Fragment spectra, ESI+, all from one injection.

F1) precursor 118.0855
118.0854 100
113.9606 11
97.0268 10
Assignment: Ion formula C5H12NO2+; adduct and structure open. This scan alone may not settle the call. It comes off at 295 s.

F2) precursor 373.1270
373.1250 100 precursor
343.0796 89 C18H15O7+ (C2H6 lost)
340.0861 15
297.0743 10 C17H13O5+ (C3H8O2 lost)
247.2440 9
337.0095 9
325.1422 9
327.0730 8
329.1023 8 C18H17O6+ (C2H4O lost)
258.0305 7
286.1854 7
211.0179 7
349.0015 7
320.9784 7
300.0493 7
319.1734 7
343.0428 7
358.0974 6
271.0939 6 C16H15O4+ (C4H6O3 lost)
312.0546 6
315.0449 6
242.0493 6
Assignment: Likely formula C20H20O7 ([M+H]+, ion C20H21O7+). (p = 0.84). It comes off at 342 s.

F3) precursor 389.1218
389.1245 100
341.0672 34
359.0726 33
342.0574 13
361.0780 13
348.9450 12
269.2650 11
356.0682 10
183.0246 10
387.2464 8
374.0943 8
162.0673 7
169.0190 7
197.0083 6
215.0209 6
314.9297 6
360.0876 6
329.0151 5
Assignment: Likely formula C20H20O8 ([M+H]+, ion C20H21O8+). It comes off at 361 s.

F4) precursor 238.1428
238.1439 100 precursor
178.1228 81 C11H16NO+ (C2H4O2 lost)
136.1160 13
175.0266 12
179.1230 11
89.0578 11
181.1198 9
148.0774 8
137.0713 7
195.9836 7
Assignment: Likely formula C13H19NO3 ([M+H]+, ion C13H20NO3+). This scan alone may not settle the call. (p = 0.79). It comes off at 287 s.

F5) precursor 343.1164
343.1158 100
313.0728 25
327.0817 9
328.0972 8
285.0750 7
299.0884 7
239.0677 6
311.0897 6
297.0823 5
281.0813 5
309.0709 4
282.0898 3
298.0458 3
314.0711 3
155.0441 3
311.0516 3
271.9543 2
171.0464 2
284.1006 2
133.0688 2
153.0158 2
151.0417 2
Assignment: Ion formula C19H19O6+; adduct and structure open. This scan alone may not settle the call. It comes off at 316 s.

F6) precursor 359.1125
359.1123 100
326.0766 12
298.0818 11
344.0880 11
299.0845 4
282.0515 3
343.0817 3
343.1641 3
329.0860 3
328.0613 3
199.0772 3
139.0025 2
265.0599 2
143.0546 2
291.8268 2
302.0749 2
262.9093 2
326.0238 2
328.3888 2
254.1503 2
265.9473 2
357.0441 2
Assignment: Likely formula C19H18O7 ([M+H]+, ion C19H19O7+). It comes off at 336 s.

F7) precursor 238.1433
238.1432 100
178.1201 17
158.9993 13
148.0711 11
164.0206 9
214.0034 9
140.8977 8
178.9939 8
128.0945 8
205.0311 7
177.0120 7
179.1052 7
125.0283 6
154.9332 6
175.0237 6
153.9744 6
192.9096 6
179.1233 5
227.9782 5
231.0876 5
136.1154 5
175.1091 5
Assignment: Ion formula C13H20NO3+; adduct and structure open. This scan alone may not settle the call. It comes off at 279 s.

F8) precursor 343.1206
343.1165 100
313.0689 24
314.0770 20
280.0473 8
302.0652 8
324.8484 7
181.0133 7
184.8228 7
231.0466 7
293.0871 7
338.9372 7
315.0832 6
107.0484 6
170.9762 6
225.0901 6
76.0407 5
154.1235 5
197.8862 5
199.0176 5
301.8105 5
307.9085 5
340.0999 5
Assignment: Ion formula C19H19O6+; adduct and structure open. This scan alone may not settle the call. It comes off at 292 s.

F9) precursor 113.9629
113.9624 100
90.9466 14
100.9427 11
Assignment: Reads as inorganic or metal-containing ion. This scan alone may not settle the call. (p = 0.64). It comes off at 225 s.

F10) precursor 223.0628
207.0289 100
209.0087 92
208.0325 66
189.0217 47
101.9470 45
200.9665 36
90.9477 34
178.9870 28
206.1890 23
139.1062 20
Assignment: Reads as siloxane background ion. This scan alone may not settle the call. (p = 0.93). It comes off at 287 s.

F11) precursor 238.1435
238.1426 100 precursor
178.1226 41 C11H16NO+ (C2H4O2 lost)
140.9994 7
137.0928 6
231.7387 5
155.0722 4
179.1284 4
161.1300 4
176.9744 4
187.9502 4
199.9338 4
159.9287 4
193.0075 4
197.9967 4
193.0231 3
98.9800 3
136.1106 3 C9H14N+ (C4H6O3 lost)
134.0883 3
167.1048 3 C10H15O2+ (C3H5NO lost)
191.9550 3
220.9462 3
111.1197 3
Assignment: Likely formula C13H19NO3 ([M+H]+, ion C13H20NO3+). (p = 0.74). It comes off at 279 s.

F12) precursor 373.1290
373.1294 100 precursor
343.0789 27 C18H15O7+ (C2H6 lost)
358.1059 5
149.0573 4
285.0848 4
315.0887 3
357.0961 3 C19H17O7+ (CH4 lost)
185.0237 3
370.8562 3
299.0648 3
203.0804 2
298.0489 2
350.2576 2
362.4380 2
105.0327 2 C7H5O+
234.0661 2
305.2482 2
153.0146 2
349.1640 2
181.0662 2
136.0154 2
354.9406 2
Assignment: Likely formula C20H20O7 ([M+H]+, ion C20H21O7+). (p = 0.83). It comes off at 269 s.

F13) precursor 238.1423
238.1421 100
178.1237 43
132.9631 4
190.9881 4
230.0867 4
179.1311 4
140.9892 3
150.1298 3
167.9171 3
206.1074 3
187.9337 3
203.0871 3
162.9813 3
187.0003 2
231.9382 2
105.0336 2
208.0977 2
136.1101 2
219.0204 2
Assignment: Ion formula C13H20NO3+; adduct and structure open. This scan alone may not settle the call. It comes off at 280 s.

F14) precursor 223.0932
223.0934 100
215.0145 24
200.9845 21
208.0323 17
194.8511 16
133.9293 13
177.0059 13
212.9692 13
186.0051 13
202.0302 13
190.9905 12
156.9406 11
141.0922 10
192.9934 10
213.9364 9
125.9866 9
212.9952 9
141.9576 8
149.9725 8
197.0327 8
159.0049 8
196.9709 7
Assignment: Tentative composition C10H16NaO4+. Another ion of the same compound would help confirm this. Much of the strong signal is not assigned to this ion. It comes off at 277 s.

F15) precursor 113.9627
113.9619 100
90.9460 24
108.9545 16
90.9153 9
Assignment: Reads as inorganic or metal-containing ion. This scan alone may not settle the call. (p = 0.56). It comes off at 223 s.

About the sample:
Sample origin: Citrus sinensis
Mass spectrometer: maXis 4G
Sample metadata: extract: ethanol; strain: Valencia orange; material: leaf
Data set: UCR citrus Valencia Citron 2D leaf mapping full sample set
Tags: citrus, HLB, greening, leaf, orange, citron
